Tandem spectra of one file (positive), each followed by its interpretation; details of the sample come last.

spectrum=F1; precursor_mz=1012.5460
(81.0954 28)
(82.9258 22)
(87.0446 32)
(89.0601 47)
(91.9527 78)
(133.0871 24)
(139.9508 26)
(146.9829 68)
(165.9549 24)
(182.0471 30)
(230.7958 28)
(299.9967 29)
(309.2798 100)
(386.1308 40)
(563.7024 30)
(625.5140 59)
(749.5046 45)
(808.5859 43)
Low-mass fragments fit 89.0601 C4H9O2+, 87.0446 C4H7O2+. Possible markers: 89.0601 (polyethylene glycol unit). Eluted at 11.7 min. Collision energy 27.5.

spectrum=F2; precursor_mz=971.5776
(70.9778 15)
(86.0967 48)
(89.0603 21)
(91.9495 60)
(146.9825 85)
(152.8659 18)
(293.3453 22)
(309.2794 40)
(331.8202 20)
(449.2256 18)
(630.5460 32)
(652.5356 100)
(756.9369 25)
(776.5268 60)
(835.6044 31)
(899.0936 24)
Low-mass fragments fit 89.0603 C4H9O2+, 86.0967 C5H12N+. Possible markers: 89.0603 (polyethylene glycol unit), 86.0967 (leucine or isoleucine immonium). Eluted at 12.0 min. Collision energy 27.5.

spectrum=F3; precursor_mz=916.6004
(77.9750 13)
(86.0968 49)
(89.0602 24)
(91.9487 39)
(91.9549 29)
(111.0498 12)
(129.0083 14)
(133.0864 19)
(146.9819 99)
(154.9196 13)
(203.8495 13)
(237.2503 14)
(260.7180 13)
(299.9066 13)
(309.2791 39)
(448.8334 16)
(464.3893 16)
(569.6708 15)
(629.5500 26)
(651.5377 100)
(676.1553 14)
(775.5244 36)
Best ion formula, uncertain: C50H88NNaO10P+. Another ion of the same compound would help confirm this. (p = 0.51). Eluted at 11.9 min. Collision energy 27.5.
Fragment ions: 86.0968 = C5H12N+ | 146.9819 = C2H5NaO4P+

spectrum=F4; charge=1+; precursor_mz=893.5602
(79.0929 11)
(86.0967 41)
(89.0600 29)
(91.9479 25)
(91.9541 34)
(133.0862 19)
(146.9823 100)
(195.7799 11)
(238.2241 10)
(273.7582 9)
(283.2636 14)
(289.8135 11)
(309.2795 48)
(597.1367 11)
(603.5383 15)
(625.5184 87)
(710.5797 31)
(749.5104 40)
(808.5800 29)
Low-mass fragments fit 89.0600 C4H9O2+, 86.0967 C5H12N+. Possible markers: 89.0600 (polyethylene glycol unit), 86.0967 (leucine or isoleucine immonium). Eluted at 11.6 min. Collision energy 27.5.

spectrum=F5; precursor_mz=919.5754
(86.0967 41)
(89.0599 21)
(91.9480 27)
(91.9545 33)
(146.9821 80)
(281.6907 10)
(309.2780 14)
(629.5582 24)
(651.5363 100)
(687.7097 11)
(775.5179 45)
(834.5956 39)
Low-mass fragments fit 89.0599 C4H9O2+, 86.0967 C5H12N+. Possible markers: 89.0599 (polyethylene glycol unit), 86.0967 (leucine or isoleucine immonium). Eluted at 11.9 min. Collision energy 27.5.

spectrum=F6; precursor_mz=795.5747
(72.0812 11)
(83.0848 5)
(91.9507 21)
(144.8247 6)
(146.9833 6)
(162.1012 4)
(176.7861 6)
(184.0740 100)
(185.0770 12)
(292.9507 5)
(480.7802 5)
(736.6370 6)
Best ion formula, uncertain: C45H81NO8P+. Eluted at 11.6 min. Collision energy 27.5.

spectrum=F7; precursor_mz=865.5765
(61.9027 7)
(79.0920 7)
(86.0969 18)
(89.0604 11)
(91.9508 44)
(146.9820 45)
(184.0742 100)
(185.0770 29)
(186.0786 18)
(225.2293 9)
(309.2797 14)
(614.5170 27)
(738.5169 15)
Best ion formula, uncertain: C48H83NO10P+. The selected precursor is its M+1 isotope peak. (p = 0.68) The spectrum may be mixed. Eluted at 11.7 min. Collision energy 27.5.

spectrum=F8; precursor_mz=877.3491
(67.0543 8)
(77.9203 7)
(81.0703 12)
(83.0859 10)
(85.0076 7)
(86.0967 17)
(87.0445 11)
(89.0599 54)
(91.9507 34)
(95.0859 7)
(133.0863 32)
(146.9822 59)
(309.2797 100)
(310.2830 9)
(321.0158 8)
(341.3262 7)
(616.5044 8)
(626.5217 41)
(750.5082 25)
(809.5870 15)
Low-mass fragments fit 95.0859 C7H11+, 89.0599 C4H9O2+, 87.0445 C4H7O2+, 86.0967 C5H12N+, 83.0859 C6H11+, 81.0703 C6H9+, 67.0543 C5H7+. Possible markers: 89.0599 (polyethylene glycol unit), 86.0967 (leucine or isoleucine immonium). The spectrum may be mixed. Eluted at 12.0 min. Collision energy 27.5.

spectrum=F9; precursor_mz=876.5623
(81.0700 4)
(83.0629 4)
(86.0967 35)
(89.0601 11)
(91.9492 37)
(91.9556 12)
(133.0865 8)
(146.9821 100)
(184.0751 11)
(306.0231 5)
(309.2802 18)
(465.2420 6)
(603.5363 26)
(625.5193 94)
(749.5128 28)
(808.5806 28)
Low-mass fragments fit 89.0601 C4H9O2+, 86.0967 C5H12N+. Eluted at 11.3 min. Collision energy 27.5.

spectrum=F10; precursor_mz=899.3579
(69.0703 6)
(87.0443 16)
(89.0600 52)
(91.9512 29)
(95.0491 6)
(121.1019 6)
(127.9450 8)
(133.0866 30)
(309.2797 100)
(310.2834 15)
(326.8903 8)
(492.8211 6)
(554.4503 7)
Low-mass fragments fit 121.1019 C9H13+, 89.0600 C4H9O2+, 87.0443 C4H7O2+, 69.0703 C5H9+. Possible markers: 89.0600 (polyethylene glycol unit). The spectrum may be mixed. Eluted at 11.7 min. Collision energy 27.5.

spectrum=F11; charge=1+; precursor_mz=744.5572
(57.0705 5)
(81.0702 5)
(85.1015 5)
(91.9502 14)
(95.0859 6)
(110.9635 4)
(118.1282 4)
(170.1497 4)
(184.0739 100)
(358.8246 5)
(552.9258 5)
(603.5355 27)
The ion is C41H79NO8P+. Class: Glycerophospholipids. This scan alone may not settle the call. (p = 0.90). Eluted at 11.4 min. Collision energy 27.5.
Fragment ions: 57.0705 = C4H9+ | 81.0702 = C6H9+ | 85.1015 = C6H13+ | 95.0859 = C7H11+ | 184.0739 = C5H15NO4P+ | 603.5355 = C39H71O4+

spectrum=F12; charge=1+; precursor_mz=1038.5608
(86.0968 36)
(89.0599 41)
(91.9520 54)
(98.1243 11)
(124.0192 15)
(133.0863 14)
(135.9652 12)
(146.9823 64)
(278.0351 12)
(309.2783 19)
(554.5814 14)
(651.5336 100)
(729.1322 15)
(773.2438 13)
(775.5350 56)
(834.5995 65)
Low-mass fragments fit 89.0599 C4H9O2+, 86.0968 C5H12N+. Possible markers: 89.0599 (polyethylene glycol unit), 86.0968 (leucine or isoleucine immonium). Eluted at 11.9 min. Collision energy 27.5.

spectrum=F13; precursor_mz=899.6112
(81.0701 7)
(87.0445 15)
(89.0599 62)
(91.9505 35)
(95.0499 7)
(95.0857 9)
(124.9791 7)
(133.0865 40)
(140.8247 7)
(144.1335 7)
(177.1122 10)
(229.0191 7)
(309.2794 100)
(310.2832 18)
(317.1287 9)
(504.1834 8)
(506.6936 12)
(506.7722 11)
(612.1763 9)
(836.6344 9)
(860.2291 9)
Low-mass fragments fit 95.0857 C7H11+, 89.0599 C4H9O2+, 87.0445 C4H7O2+, 81.0701 C6H9+. Possible markers: 89.0599 (polyethylene glycol unit). The spectrum may be mixed. Eluted at 11.6 min. Collision energy 27.5.

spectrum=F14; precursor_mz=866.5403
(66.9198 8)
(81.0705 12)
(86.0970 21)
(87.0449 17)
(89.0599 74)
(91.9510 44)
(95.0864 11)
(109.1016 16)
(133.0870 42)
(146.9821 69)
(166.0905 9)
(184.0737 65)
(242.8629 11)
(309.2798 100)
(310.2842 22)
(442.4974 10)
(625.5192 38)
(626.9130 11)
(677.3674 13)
Low-mass fragments fit 109.1016 C8H13+, 95.0864 C7H11+, 89.0599 C4H9O2+, 87.0449 C4H7O2+, 86.0970 C5H12N+, 81.0705 C6H9+. Possible markers: 89.0599 (polyethylene glycol unit). The spectrum may be mixed. Eluted at 11.7 min. Collision energy 27.5.

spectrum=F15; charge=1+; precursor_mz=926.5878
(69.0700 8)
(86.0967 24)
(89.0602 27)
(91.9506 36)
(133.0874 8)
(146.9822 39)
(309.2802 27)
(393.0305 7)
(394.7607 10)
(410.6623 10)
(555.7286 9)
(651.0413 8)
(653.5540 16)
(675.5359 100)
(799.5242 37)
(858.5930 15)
Low-mass fragments fit 89.0602 C4H9O2+, 86.0967 C5H12N+, 69.0700 C5H9+. Possible markers: 89.0602 (polyethylene glycol unit), 86.0967 (leucine or isoleucine immonium). Eluted at 11.9 min. Collision energy 27.5.

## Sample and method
Organism or sample type: Mus musculus
Mass spectrometer: Thermo Q Exactive Orbitrap
Study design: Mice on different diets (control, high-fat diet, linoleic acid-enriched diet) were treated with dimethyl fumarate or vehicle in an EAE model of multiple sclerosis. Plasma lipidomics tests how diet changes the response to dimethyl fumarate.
Run details: treatment: vehicle; material: blood plasma; medium: control diet; diet: ctrl; chromatography: Reversed phase; Thermo Acclaim C30 (150 x 2.1mm,3um)
Title: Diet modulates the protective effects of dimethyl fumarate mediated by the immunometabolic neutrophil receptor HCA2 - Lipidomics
